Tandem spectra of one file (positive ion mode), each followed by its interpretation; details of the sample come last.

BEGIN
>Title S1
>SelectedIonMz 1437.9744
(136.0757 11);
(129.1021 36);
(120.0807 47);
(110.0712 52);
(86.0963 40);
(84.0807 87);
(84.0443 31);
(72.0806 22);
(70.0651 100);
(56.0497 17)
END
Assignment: Small ions: 136.0757 C8H10NO+, 129.1021 C6H13N2O+, 120.0807 C8H10N+, 110.0712 C5H8N3+, 86.0963 C5H12N+, 84.0807 C5H10N+, 84.0443 C4H6NO+, 72.0806 C4H10N+, 70.0651 C4H8N+, 56.0497 C3H6N+. Possible markers: 120.0807 (phenylalanine immonium), 110.0712 (histidine immonium), 86.0963 (leucine or isoleucine immonium). RT = 5.3 min

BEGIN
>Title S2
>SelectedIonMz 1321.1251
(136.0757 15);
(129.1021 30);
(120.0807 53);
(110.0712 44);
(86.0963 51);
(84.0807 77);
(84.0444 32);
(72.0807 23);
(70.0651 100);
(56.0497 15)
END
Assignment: Small ions: 136.0757 C8H10NO+, 129.1021 C6H13N2O+, 120.0807 C8H10N+, 110.0712 C5H8N3+, 86.0963 C5H12N+, 84.0807 C5H10N+, 84.0444 C4H6NO+, 72.0807 C4H10N+, 70.0651 C4H8N+, 56.0497 C3H6N+. Possible markers: 120.0807 (phenylalanine immonium), 110.0712 (histidine immonium), 86.0963 (leucine or isoleucine immonium). RT = 5.3 min

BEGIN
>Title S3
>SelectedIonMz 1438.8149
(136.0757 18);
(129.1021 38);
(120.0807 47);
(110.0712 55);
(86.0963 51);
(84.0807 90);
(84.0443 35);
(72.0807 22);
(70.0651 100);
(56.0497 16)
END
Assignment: Small ions: 136.0757 C8H10NO+, 129.1021 C6H13N2O+, 120.0807 C8H10N+, 110.0712 C5H8N3+, 86.0963 C5H12N+, 84.0807 C5H10N+, 84.0443 C4H6NO+, 72.0807 C4H10N+, 70.0651 C4H8N+, 56.0497 C3H6N+. Possible markers: 136.0757 (tyrosine immonium), 120.0807 (phenylalanine immonium), 110.0712 (histidine immonium). RT = 5.2 min

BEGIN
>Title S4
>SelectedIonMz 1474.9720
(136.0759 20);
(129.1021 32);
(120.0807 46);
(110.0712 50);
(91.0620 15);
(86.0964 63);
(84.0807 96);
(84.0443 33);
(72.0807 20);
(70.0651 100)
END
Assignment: Small ions: 136.0759 C8H10NO+, 129.1021 C6H13N2O+, 120.0807 C8H10N+, 110.0712 C5H8N3+, 86.0964 C5H12N+, 84.0807 C5H10N+, 84.0443 C4H6NO+, 72.0807 C4H10N+, 70.0651 C4H8N+. Possible markers: 136.0759 (tyrosine immonium), 120.0807 (phenylalanine immonium), 110.0712 (histidine immonium). RT = 5.2 min

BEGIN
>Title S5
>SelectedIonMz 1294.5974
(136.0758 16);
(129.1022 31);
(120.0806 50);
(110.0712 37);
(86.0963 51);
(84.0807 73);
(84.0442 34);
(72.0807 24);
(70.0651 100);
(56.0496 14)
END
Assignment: Small ions: 136.0758 C8H10NO+, 129.1022 C6H13N2O+, 120.0806 C8H10N+, 110.0712 C5H8N3+, 86.0963 C5H12N+, 84.0807 C5H10N+, 84.0442 C4H6NO+, 72.0807 C4H10N+, 70.0651 C4H8N+, 56.0496 C3H6N+. Possible markers: 136.0758 (tyrosine immonium), 120.0806 (phenylalanine immonium), 110.0712 (histidine immonium). RT = 5.4 min

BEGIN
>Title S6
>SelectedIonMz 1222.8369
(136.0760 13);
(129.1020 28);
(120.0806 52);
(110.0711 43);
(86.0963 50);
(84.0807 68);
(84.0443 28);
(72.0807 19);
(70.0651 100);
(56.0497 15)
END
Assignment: Small ions: 136.0760 C8H10NO+, 129.1020 C6H13N2O+, 120.0806 C8H10N+, 110.0711 C5H8N3+, 86.0963 C5H12N+, 84.0807 C5H10N+, 84.0443 C4H6NO+, 72.0807 C4H10N+, 70.0651 C4H8N+, 56.0497 C3H6N+. Possible markers: 120.0806 (phenylalanine immonium), 110.0711 (histidine immonium), 86.0963 (leucine or isoleucine immonium). RT = 5.4 min

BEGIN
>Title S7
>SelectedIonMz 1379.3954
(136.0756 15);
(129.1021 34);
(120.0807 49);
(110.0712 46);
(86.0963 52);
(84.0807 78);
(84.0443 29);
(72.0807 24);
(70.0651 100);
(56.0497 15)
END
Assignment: Small ions: 136.0756 C8H10NO+, 129.1021 C6H13N2O+, 120.0807 C8H10N+, 110.0712 C5H8N3+, 86.0963 C5H12N+, 84.0807 C5H10N+, 84.0443 C4H6NO+, 72.0807 C4H10N+, 70.0651 C4H8N+, 56.0497 C3H6N+. Possible markers: 136.0756 (tyrosine immonium), 120.0807 (phenylalanine immonium), 110.0712 (histidine immonium). RT = 5.3 min

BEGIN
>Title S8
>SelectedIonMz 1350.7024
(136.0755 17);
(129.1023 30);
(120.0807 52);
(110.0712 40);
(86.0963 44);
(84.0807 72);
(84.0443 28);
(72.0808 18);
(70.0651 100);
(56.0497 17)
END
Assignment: Small ions: 136.0755 C8H10NO+, 129.1023 C6H13N2O+, 120.0807 C8H10N+, 110.0712 C5H8N3+, 86.0963 C5H12N+, 84.0807 C5H10N+, 84.0443 C4H6NO+, 72.0808 C4H10N+, 70.0651 C4H8N+, 56.0497 C3H6N+. Possible markers: 136.0755 (tyrosine immonium), 120.0807 (phenylalanine immonium), 110.0712 (histidine immonium). RT = 5.4 min

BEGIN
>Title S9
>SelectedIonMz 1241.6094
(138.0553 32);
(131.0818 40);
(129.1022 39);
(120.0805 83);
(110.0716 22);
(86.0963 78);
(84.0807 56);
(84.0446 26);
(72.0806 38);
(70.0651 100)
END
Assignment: Best ion formula, uncertain: C63H81N14O13+. Confidence 0.78. RT = 5.3 min.
Peak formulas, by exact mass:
  138.0553 C7H8NO2+
  131.0818 C5H11N2O2+
  129.1022 C6H13N2O+
  120.0805 C8H10N+
  110.0716 C5H8N3+
  86.0963 C5H12N+
  84.0807 C5H10N+
  84.0446 C4H6NO+
  72.0806 C4H10N+
  70.0651 C4H8N+

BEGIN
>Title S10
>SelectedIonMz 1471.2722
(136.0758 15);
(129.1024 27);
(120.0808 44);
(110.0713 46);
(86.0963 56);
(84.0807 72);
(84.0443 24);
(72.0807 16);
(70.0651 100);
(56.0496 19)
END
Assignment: Small ions: 136.0758 C8H10NO+, 129.1024 C6H13N2O+, 120.0808 C8H10N+, 110.0713 C5H8N3+, 86.0963 C5H12N+, 84.0807 C5H10N+, 84.0443 C4H6NO+, 72.0807 C4H10N+, 70.0651 C4H8N+, 56.0496 C3H6N+. Possible markers: 120.0808 (phenylalanine immonium), 110.0713 (histidine immonium), 86.0963 (leucine or isoleucine immonium). RT = 5.5 min

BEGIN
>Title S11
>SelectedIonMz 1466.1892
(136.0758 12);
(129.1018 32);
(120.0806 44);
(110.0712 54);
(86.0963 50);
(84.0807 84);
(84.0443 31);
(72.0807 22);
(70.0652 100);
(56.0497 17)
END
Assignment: Small ions: 136.0758 C8H10NO+, 129.1018 C6H13N2O+, 120.0806 C8H10N+, 110.0712 C5H8N3+, 86.0963 C5H12N+, 84.0807 C5H10N+, 84.0443 C4H6NO+, 72.0807 C4H10N+, 70.0652 C4H8N+, 56.0497 C3H6N+. Possible markers: 120.0806 (phenylalanine immonium), 110.0712 (histidine immonium), 86.0963 (leucine or isoleucine immonium). RT = 5.5 min

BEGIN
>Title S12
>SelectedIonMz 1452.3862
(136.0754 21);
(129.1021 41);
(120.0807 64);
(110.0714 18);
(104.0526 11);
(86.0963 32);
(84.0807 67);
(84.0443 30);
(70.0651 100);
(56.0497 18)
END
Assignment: Small ions: 136.0754 C8H10NO+, 129.1021 C6H13N2O+, 120.0807 C8H10N+, 110.0714 C5H8N3+, 86.0963 C5H12N+, 84.0807 C5H10N+, 84.0443 C4H6NO+, 70.0651 C4H8N+, 56.0497 C3H6N+. Possible markers: 136.0754 (tyrosine immonium), 120.0807 (phenylalanine immonium), 110.0714 (histidine immonium). RT = 5.5 min

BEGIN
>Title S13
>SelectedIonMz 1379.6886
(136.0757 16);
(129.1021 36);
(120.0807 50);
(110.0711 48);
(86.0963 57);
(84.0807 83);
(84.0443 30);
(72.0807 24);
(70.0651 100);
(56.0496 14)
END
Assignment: Small ions: 136.0757 C8H10NO+, 129.1021 C6H13N2O+, 120.0807 C8H10N+, 110.0711 C5H8N3+, 86.0963 C5H12N+, 84.0807 C5H10N+, 84.0443 C4H6NO+, 72.0807 C4H10N+, 70.0651 C4H8N+, 56.0496 C3H6N+. Possible markers: 136.0757 (tyrosine immonium), 120.0807 (phenylalanine immonium), 110.0711 (histidine immonium). RT = 5.2 min

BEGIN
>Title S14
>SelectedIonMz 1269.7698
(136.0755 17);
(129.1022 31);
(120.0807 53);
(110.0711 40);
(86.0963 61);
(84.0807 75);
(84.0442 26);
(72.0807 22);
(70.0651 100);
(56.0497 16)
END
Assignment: Small ions: 136.0755 C8H10NO+, 129.1022 C6H13N2O+, 120.0807 C8H10N+, 110.0711 C5H8N3+, 86.0963 C5H12N+, 84.0807 C5H10N+, 84.0442 C4H6NO+, 72.0807 C4H10N+, 70.0651 C4H8N+, 56.0497 C3H6N+. Possible markers: 136.0755 (tyrosine immonium), 120.0807 (phenylalanine immonium), 110.0711 (histidine immonium). RT = 5.6 min

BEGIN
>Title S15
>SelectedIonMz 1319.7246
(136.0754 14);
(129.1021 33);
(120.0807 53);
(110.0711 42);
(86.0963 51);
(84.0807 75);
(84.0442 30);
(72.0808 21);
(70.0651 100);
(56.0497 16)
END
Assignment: Small ions: 136.0754 C8H10NO+, 129.1021 C6H13N2O+, 120.0807 C8H10N+, 110.0711 C5H8N3+, 86.0963 C5H12N+, 84.0807 C5H10N+, 84.0442 C4H6NO+, 72.0808 C4H10N+, 70.0651 C4H8N+, 56.0497 C3H6N+. Possible markers: 120.0807 (phenylalanine immonium), 110.0711 (histidine immonium), 86.0963 (leucine or isoleucine immonium). RT = 5.4 min

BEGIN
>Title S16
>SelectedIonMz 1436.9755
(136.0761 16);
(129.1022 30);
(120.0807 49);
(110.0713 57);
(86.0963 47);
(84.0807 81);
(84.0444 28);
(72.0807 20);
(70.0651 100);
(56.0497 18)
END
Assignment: Small ions: 136.0761 C8H10NO+, 129.1022 C6H13N2O+, 120.0807 C8H10N+, 110.0713 C5H8N3+, 86.0963 C5H12N+, 84.0807 C5H10N+, 84.0444 C4H6NO+, 72.0807 C4H10N+, 70.0651 C4H8N+, 56.0497 C3H6N+. Possible markers: 136.0761 (tyrosine immonium), 120.0807 (phenylalanine immonium), 110.0713 (histidine immonium). RT = 5.3 min

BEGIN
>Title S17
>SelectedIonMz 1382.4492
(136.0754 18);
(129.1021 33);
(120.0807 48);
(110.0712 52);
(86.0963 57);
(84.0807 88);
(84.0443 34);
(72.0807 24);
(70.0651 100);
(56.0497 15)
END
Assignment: Small ions: 136.0754 C8H10NO+, 129.1021 C6H13N2O+, 120.0807 C8H10N+, 110.0712 C5H8N3+, 86.0963 C5H12N+, 84.0807 C5H10N+, 84.0443 C4H6NO+, 72.0807 C4H10N+, 70.0651 C4H8N+, 56.0497 C3H6N+. Possible markers: 136.0754 (tyrosine immonium), 120.0807 (phenylalanine immonium), 110.0712 (histidine immonium). RT = 5.2 min

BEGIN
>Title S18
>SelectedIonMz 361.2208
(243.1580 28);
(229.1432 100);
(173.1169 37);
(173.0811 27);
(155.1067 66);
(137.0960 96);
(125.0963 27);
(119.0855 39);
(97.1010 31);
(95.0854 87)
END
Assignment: Formula candidates: C18H33O7+, score 0.47. Small ions: 173.1169 C9H17O3+, 173.0811 C8H13O4+, 155.1067 C9H15O2+, 137.0960 C9H13O+, 125.0963 C8H13O+, 119.0855 C9H11+, 97.1010 C7H13+, 95.0854 C7H11+. RT = 5.5 min

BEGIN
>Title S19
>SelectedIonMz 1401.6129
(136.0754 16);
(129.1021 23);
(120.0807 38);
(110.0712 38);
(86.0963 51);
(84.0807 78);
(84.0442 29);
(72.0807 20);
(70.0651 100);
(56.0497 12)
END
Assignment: Small ions: 136.0754 C8H10NO+, 129.1021 C6H13N2O+, 120.0807 C8H10N+, 110.0712 C5H8N3+, 86.0963 C5H12N+, 84.0807 C5H10N+, 84.0442 C4H6NO+, 72.0807 C4H10N+, 70.0651 C4H8N+, 56.0497 C3H6N+. Possible markers: 136.0754 (tyrosine immonium), 120.0807 (phenylalanine immonium), 110.0712 (histidine immonium). RT = 5.6 min

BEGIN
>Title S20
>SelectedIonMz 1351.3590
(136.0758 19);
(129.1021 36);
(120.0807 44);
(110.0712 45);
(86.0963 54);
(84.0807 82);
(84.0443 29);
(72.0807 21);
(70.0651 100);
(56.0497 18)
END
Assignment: Small ions: 136.0758 C8H10NO+, 129.1021 C6H13N2O+, 120.0807 C8H10N+, 110.0712 C5H8N3+, 86.0963 C5H12N+, 84.0807 C5H10N+, 84.0443 C4H6NO+, 72.0807 C4H10N+, 70.0651 C4H8N+, 56.0497 C3H6N+. Possible markers: 136.0758 (tyrosine immonium), 120.0807 (phenylalanine immonium), 110.0712 (histidine immonium). RT = 5.2 min

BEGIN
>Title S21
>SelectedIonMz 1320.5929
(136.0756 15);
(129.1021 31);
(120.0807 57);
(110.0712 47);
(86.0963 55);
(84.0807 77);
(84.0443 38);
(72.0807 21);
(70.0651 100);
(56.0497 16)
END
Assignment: Small ions: 136.0756 C8H10NO+, 129.1021 C6H13N2O+, 120.0807 C8H10N+, 110.0712 C5H8N3+, 86.0963 C5H12N+, 84.0807 C5H10N+, 84.0443 C4H6NO+, 72.0807 C4H10N+, 70.0651 C4H8N+, 56.0497 C3H6N+. Possible markers: 136.0756 (tyrosine immonium), 120.0807 (phenylalanine immonium), 110.0712 (histidine immonium). RT = 5.3 min

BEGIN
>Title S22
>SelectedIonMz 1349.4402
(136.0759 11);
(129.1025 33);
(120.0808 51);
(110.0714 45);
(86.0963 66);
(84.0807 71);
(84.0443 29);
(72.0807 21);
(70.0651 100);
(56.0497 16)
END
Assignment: Small ions: 136.0759 C8H10NO+, 129.1025 C6H13N2O+, 120.0808 C8H10N+, 110.0714 C5H8N3+, 86.0963 C5H12N+, 84.0807 C5H10N+, 84.0443 C4H6NO+, 72.0807 C4H10N+, 70.0651 C4H8N+, 56.0497 C3H6N+. Possible markers: 120.0808 (phenylalanine immonium), 110.0714 (histidine immonium), 86.0963 (leucine or isoleucine immonium). RT = 5.5 min

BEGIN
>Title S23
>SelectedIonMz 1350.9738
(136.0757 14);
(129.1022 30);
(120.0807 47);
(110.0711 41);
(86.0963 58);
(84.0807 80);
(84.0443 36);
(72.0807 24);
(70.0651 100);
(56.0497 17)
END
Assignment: Small ions: 136.0757 C8H10NO+, 129.1022 C6H13N2O+, 120.0807 C8H10N+, 110.0711 C5H8N3+, 86.0963 C5H12N+, 84.0807 C5H10N+, 84.0443 C4H6NO+, 72.0807 C4H10N+, 70.0651 C4H8N+, 56.0497 C3H6N+. Possible markers: 120.0807 (phenylalanine immonium), 110.0711 (histidine immonium), 86.0963 (leucine or isoleucine immonium). RT = 5.3 min

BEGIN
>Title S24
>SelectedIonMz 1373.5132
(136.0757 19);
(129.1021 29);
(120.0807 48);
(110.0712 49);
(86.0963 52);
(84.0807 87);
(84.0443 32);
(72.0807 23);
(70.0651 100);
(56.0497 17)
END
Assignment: Small ions: 136.0757 C8H10NO+, 129.1021 C6H13N2O+, 120.0807 C8H10N+, 110.0712 C5H8N3+, 86.0963 C5H12N+, 84.0807 C5H10N+, 84.0443 C4H6NO+, 72.0807 C4H10N+, 70.0651 C4H8N+, 56.0497 C3H6N+. Possible markers: 136.0757 (tyrosine immonium), 120.0807 (phenylalanine immonium), 110.0712 (histidine immonium). RT = 5.2 min

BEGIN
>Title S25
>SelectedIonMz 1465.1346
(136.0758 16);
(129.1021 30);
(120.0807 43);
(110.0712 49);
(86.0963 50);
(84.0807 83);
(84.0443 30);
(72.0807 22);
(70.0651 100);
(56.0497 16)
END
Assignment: Small ions: 136.0758 C8H10NO+, 129.1021 C6H13N2O+, 120.0807 C8H10N+, 110.0712 C5H8N3+, 86.0963 C5H12N+, 84.0807 C5H10N+, 84.0443 C4H6NO+, 72.0807 C4H10N+, 70.0651 C4H8N+, 56.0497 C3H6N+. Possible markers: 136.0758 (tyrosine immonium), 120.0807 (phenylalanine immonium), 110.0712 (histidine immonium). RT = 5.2 min

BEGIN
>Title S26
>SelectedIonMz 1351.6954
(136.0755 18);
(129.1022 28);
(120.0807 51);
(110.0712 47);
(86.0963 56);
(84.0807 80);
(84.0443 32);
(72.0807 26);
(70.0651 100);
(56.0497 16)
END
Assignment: Small ions: 136.0755 C8H10NO+, 129.1022 C6H13N2O+, 120.0807 C8H10N+, 110.0712 C5H8N3+, 86.0963 C5H12N+, 84.0807 C5H10N+, 84.0443 C4H6NO+, 72.0807 C4H10N+, 70.0651 C4H8N+, 56.0497 C3H6N+. Possible markers: 136.0755 (tyrosine immonium), 120.0807 (phenylalanine immonium), 110.0712 (histidine immonium). RT = 5.3 min

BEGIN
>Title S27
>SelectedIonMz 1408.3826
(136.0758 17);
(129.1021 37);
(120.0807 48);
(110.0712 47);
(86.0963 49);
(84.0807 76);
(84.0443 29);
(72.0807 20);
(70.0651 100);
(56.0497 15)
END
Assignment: Small ions: 136.0758 C8H10NO+, 129.1021 C6H13N2O+, 120.0807 C8H10N+, 110.0712 C5H8N3+, 86.0963 C5H12N+, 84.0807 C5H10N+, 84.0443 C4H6NO+, 72.0807 C4H10N+, 70.0651 C4H8N+, 56.0497 C3H6N+. Possible markers: 136.0758 (tyrosine immonium), 120.0807 (phenylalanine immonium), 110.0712 (histidine immonium). RT = 5.2 min

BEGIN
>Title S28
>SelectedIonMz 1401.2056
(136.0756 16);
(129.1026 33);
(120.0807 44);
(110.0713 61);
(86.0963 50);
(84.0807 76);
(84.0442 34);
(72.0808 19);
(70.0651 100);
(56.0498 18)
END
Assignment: Small ions: 136.0756 C8H10NO+, 129.1026 C6H13N2O+, 120.0807 C8H10N+, 110.0713 C5H8N3+, 86.0963 C5H12N+, 84.0807 C5H10N+, 84.0442 C4H6NO+, 72.0808 C4H10N+, 70.0651 C4H8N+, 56.0498 C3H6N+. Possible markers: 136.0756 (tyrosine immonium), 120.0807 (phenylalanine immonium), 110.0713 (histidine immonium). RT = 5.4 min

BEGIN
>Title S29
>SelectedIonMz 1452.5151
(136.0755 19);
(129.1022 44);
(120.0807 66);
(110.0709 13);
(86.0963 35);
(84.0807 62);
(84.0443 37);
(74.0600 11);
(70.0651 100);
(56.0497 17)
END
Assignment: Small ions: 136.0755 C8H10NO+, 129.1022 C6H13N2O+, 120.0807 C8H10N+, 110.0709 C5H8N3+, 86.0963 C5H12N+, 84.0807 C5H10N+, 84.0443 C4H6NO+, 74.0600 C3H8NO+, 70.0651 C4H8N+, 56.0497 C3H6N+. Possible markers: 136.0755 (tyrosine immonium), 120.0807 (phenylalanine immonium), 86.0963 (leucine or isoleucine immonium). RT = 5.4 min

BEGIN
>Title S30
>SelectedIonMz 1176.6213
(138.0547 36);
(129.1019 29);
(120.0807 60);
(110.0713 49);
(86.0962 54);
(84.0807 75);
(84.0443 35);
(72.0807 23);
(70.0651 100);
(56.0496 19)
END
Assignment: Small ions: 138.0547 C7H8NO2+, 129.1019 C6H13N2O+, 120.0807 C8H10N+, 110.0713 C5H8N3+, 86.0962 C5H12N+, 84.0807 C5H10N+, 84.0443 C4H6NO+, 72.0807 C4H10N+, 70.0651 C4H8N+, 56.0496 C3H6N+. Possible markers: 120.0807 (phenylalanine immonium), 110.0713 (histidine immonium), 86.0962 (leucine or isoleucine immonium). RT = 5.5 min

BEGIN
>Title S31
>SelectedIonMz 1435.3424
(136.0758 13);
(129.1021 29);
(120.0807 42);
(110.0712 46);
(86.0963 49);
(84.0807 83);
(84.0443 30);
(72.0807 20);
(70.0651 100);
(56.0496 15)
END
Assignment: Small ions: 136.0758 C8H10NO+, 129.1021 C6H13N2O+, 120.0807 C8H10N+, 110.0712 C5H8N3+, 86.0963 C5H12N+, 84.0807 C5H10N+, 84.0443 C4H6NO+, 72.0807 C4H10N+, 70.0651 C4H8N+, 56.0496 C3H6N+. Possible markers: 120.0807 (phenylalanine immonium), 110.0712 (histidine immonium), 86.0963 (leucine or isoleucine immonium). RT = 5.3 min

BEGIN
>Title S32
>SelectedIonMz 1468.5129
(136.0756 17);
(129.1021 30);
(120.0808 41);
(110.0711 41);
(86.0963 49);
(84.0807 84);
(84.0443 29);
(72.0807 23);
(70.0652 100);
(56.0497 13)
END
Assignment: Small ions: 136.0756 C8H10NO+, 129.1021 C6H13N2O+, 120.0808 C8H10N+, 110.0711 C5H8N3+, 86.0963 C5H12N+, 84.0807 C5H10N+, 84.0443 C4H6NO+, 72.0807 C4H10N+, 70.0652 C4H8N+, 56.0497 C3H6N+. Possible markers: 136.0756 (tyrosine immonium), 120.0808 (phenylalanine immonium), 110.0711 (histidine immonium). RT = 5.3 min

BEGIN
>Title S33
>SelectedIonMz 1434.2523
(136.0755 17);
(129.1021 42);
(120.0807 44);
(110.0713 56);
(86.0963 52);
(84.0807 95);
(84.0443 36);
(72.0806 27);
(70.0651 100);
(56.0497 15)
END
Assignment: Small ions: 136.0755 C8H10NO+, 129.1021 C6H13N2O+, 120.0807 C8H10N+, 110.0713 C5H8N3+, 86.0963 C5H12N+, 84.0807 C5H10N+, 84.0443 C4H6NO+, 72.0806 C4H10N+, 70.0651 C4H8N+, 56.0497 C3H6N+. Possible markers: 136.0755 (tyrosine immonium), 120.0807 (phenylalanine immonium), 110.0713 (histidine immonium). RT = 5.5 min

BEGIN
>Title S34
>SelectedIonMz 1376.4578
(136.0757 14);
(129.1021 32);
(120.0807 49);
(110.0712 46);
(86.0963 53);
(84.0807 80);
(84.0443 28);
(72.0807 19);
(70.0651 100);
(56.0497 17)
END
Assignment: Small ions: 136.0757 C8H10NO+, 129.1021 C6H13N2O+, 120.0807 C8H10N+, 110.0712 C5H8N3+, 86.0963 C5H12N+, 84.0807 C5H10N+, 84.0443 C4H6NO+, 72.0807 C4H10N+, 70.0651 C4H8N+, 56.0497 C3H6N+. Possible markers: 120.0807 (phenylalanine immonium), 110.0712 (histidine immonium), 86.0963 (leucine or isoleucine immonium). RT = 5.4 min

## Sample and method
Source: Mus musculus
MS platform: Q Exactive
Preparation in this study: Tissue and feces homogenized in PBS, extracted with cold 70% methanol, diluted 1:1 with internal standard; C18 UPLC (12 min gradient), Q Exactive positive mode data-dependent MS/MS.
Extract: 70% methanol
Material: blood serum
Genotype: wild type
Dataset: BAAT knockout mouse metabolome
MassIVE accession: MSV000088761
